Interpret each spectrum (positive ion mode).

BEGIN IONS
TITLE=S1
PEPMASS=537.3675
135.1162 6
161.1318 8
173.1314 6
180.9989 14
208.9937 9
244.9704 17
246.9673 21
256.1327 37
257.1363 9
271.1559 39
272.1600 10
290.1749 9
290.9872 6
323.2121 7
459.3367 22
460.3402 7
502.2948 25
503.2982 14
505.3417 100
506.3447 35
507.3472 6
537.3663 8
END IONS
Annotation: C33H49N2O4+; most likely C33H48N2O4 as [M+H]+. No structure assigned. RT = 14.7 min.
Fragment ions: 537.3663 precursor | 505.3417 C32H45N2O3+ | 459.3367 C31H43N2O+ | 323.2121 C21H27N2O+ | 290.1749 C17H24NO3+ | 271.1559 C17H21NO2+• | 256.1327 C16H18NO2+ | 173.1314 C13H17+ | 161.1318 C12H17+

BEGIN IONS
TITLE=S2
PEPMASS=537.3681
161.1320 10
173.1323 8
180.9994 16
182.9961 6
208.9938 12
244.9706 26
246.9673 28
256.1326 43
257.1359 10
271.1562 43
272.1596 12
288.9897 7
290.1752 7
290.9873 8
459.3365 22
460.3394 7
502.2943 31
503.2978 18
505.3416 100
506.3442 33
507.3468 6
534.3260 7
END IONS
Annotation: C33H49N2O4+; most likely C33H48N2O4 as [M+H]+. No structure assigned. RT = 14.8 min.
Fragment ions: 505.3416 C32H45N2O3+ | 459.3365 C31H43N2O+ | 290.1752 C17H24NO3+ | 271.1562 C17H21NO2+• | 256.1326 C16H18NO2+ | 173.1323 C13H17+ | 161.1320 C12H17+

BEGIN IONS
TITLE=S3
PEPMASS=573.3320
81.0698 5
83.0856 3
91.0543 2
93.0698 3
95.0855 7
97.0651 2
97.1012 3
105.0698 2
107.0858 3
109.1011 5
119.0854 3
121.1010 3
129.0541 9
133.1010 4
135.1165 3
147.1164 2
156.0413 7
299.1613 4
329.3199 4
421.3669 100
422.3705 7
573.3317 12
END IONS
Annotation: Fragments with one fitting formula: 95.0855 C7H11+, 81.0698 C6H9+. Tentative formulas, best first: C33H50O6P+ (94% of fragment height). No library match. RT = 14.7 min

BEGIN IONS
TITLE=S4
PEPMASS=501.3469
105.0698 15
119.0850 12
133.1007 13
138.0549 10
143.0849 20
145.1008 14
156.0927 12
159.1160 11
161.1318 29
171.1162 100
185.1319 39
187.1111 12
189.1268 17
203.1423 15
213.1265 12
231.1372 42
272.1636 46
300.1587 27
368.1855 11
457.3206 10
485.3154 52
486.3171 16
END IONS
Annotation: Fragments with one fitting formula: 171.1162 C13H15+, 161.1318 C12H17+, 159.1160 C12H15+, 145.1008 C11H13+, 143.0849 C11H11+, 138.0549 C7H8NO2+, 133.1007 C10H13+, 119.0850 C9H11+, 105.0698 C8H9+. Tentative formulas, best first: C33H45N2O2+ (87% of fragment height). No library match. RT = 14.8 min

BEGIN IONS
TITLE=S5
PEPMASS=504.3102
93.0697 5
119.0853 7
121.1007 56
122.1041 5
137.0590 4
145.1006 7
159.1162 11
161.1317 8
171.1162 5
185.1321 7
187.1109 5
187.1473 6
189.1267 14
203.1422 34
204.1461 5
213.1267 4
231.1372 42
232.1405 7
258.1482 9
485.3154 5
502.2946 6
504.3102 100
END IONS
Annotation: Fragments with one fitting formula: 171.1162 C13H15+, 161.1317 C12H17+, 159.1162 C12H15+, 145.1006 C11H13+, 119.0853 C9H11+, 93.0697 C7H9+. Formula: undetermined. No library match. RT = 14.6 min

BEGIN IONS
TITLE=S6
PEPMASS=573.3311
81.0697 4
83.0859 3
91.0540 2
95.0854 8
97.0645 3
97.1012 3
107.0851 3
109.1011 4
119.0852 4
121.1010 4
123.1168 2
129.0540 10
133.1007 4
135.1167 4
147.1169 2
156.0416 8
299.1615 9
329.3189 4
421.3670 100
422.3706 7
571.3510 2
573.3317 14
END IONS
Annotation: Fragments with one fitting formula: 95.0854 C7H11+. Tentative formulas, best first: C33H50O6P+ (91% of fragment height). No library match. RT = 14.8 min

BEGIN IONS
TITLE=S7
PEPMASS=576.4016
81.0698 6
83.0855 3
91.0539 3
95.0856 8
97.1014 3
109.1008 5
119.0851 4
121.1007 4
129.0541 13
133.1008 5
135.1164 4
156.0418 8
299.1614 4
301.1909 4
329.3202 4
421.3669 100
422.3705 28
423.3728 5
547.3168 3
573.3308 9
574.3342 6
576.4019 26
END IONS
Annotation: Best ion formula, uncertain: C30H59NO7P+. RT = 14.7 min.
Fragment ions: 576.4019 precursor | 421.3669 C27H49O3+ | 299.1614 C12H28O6P+ | 156.0418 C3H11NO4P+ | 133.1008 C10H13+ | 129.0541 C6H9O3+ | 109.1008 C8H13+ | 95.0856 C7H11+ | 81.0698 C6H9+

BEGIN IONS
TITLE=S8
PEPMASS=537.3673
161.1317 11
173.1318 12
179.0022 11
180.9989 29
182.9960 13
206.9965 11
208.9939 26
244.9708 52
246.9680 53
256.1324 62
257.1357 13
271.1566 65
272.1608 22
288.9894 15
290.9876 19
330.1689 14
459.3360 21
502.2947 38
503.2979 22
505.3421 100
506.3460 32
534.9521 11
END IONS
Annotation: C33H49N2O4+; most likely C33H48N2O4 as [M+H]+. No structure assigned. RT = 14.8 min

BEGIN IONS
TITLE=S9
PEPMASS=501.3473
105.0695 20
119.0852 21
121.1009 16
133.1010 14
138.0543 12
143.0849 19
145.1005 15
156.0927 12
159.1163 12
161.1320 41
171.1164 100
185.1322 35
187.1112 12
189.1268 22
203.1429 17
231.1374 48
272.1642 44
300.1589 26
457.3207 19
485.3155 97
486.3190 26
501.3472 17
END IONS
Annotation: Fragments with one fitting formula: 171.1164 C13H15+, 161.1320 C12H17+, 159.1163 C12H15+, 145.1005 C11H13+, 143.0849 C11H11+, 133.1010 C10H13+, 119.0852 C9H11+, 105.0695 C8H9+. Tentative formulas, best first: C33H45N2O2+ (90% of fragment height). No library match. RT = 14.8 min

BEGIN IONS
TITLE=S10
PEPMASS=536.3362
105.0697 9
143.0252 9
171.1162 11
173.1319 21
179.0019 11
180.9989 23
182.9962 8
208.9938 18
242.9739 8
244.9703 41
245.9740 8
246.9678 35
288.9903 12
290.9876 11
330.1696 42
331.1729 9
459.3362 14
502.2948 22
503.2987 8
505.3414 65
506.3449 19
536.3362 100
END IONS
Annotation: Fragments with one fitting formula: 173.1319 C13H17+, 171.1162 C13H15+, 105.0697 C8H9+. Formula: undetermined. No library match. RT = 14.5 min

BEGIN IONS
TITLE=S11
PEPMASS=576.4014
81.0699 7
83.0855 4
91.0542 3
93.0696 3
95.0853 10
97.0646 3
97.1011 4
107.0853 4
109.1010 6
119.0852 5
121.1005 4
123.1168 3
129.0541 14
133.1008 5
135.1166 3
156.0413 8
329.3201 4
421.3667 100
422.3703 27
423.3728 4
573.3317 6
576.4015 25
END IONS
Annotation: Best ion formula, uncertain: C30H59NO7P+. RT = 14.7 min.
Fragment ions: 576.4015 precursor | 421.3667 C27H49O3+ | 329.3201 C24H41+ | 156.0413 C3H11NO4P+ | 133.1008 C10H13+ | 129.0541 C6H9O3+ | 119.0852 C9H11+ | 109.1010 C8H13+ | 97.1011 C7H13+ | 95.0853 C7H11+ | 83.0855 C6H11+ | 81.0699 C6H9+

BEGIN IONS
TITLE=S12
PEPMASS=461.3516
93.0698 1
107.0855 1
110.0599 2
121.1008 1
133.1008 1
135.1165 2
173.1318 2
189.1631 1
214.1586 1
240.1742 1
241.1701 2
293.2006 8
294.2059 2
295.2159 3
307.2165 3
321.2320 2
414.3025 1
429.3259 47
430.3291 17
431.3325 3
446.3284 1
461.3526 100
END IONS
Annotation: Best ion formula, uncertain: C31H45N2O+. RT = 14.6 min.
Fragment ions: 461.3526 precursor | 429.3259 C30H41N2+ | 321.2320 C22H29N2+ | 307.2165 C21H27N2+ | 295.2159 C20H27N2+ | 293.2006 C20H25N2+ | 173.1318 C13H17+

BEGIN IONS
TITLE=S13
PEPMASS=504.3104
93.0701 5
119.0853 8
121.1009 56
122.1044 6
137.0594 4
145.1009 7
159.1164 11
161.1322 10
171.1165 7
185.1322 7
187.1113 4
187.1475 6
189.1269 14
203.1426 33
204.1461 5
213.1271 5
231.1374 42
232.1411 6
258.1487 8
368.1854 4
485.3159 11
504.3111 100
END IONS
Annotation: Tentative formulas, best first: C32H42NO4+ (84% of fragment height). Assuming C32H42NO4+: peaks explained: 368.1854 C22H26NO4+, 258.1487 C16H20NO2+, 231.1374 C15H19O2+, 213.1271 C15H17O+, 203.1426 C14H19O+, 189.1269 C13H17O+, 187.1475 C14H19+, 187.1113 C13H15O+, 185.1322 C14H17+, 171.1165 C13H15+, 161.1322 C12H17+, 159.1164 C12H15+, 145.1009 C11H13+, 137.0594 C8H9O2+, 119.0853 C9H11+, 93.0701 C7H9+. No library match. RT = 14.6 min

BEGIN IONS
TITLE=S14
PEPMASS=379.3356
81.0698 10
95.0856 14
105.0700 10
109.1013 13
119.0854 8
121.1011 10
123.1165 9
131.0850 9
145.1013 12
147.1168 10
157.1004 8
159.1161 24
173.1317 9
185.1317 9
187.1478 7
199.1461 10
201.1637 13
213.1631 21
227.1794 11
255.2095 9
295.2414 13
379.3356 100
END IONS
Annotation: Best ion formula, uncertain: C28H43+. RT = 14.9 min.
Fragment ions: 379.3356 precursor | 295.2414 C22H31+ | 255.2095 C19H27+ | 227.1794 C17H23+ | 213.1631 C16H21+ | 201.1637 C15H21+ | 187.1478 C14H19+ | 185.1317 C14H17+ | 173.1317 C13H17+ | 159.1161 C12H15+ | 157.1004 C12H13+ | 147.1168 C11H15+ | 145.1013 C11H13+ | 131.0850 C10H11+ | 123.1165 C9H15+ | 119.0854 C9H11+ | 109.1013 C8H13+ | 105.0700 C8H9+ | 95.0856 C7H11+ | 81.0698 C6H9+

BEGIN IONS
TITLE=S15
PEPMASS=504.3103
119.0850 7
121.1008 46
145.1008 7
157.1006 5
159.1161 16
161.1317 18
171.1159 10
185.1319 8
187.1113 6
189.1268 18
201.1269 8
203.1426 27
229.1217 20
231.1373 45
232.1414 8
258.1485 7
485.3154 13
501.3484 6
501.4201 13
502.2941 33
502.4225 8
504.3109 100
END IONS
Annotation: Tentative formulas, best first: C32H42NO4+ (80% of fragment height). If right, neutral C32H41NO4, [M+H]+. Assuming C32H42NO4+: main product ions: 258.1485 C16H20NO2+, 231.1373 C15H19O2+, 229.1217 C15H17O2+, 203.1426 C14H19O+, 201.1269 C14H17O+, 189.1268 C13H17O+, 187.1113 C13H15O+, 185.1319 C14H17+, 171.1159 C13H15+, 161.1317 C12H17+, 159.1161 C12H15+, 157.1006 C12H13+, 145.1008 C11H13+, 119.0850 C9H11+. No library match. RT = 14.6 min

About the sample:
Species: Dysidea (sponge)
Run details: setting: Solomon Islands; material: frozen sponge tissue; extract: dichloromethane-methanol (1:1); method: C18 reversed phase, positive ESI, Bruker ImpactII Qq-TOF
Project: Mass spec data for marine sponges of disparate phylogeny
